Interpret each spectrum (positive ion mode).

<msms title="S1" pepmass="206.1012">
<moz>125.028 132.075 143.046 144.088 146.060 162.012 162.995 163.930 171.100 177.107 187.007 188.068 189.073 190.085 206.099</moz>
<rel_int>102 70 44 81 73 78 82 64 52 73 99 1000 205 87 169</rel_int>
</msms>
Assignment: Ion formula probably C11H13N2O2+. The selected precursor is its M+1 isotope peak. RT = 93 s

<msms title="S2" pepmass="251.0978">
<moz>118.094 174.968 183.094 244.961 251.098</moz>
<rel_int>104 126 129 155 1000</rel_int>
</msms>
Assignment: Ion formula probably C10H16N2NaO4+. Another ion of the same compound would help confirm this. RT = 110 s

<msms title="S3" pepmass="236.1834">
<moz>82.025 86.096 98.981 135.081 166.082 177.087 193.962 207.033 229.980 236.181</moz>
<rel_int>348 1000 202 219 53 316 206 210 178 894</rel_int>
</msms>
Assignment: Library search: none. No confident formula. RT = 97 s

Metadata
Sample origin: Homo sapiens
Mass spectrometer: maXis
Preparation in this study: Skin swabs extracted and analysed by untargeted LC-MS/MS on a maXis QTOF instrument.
Clinical group: healthy
Material: skin swab
Project: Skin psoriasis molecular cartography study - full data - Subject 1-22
Keywords: Skin, Psoriasis
Repository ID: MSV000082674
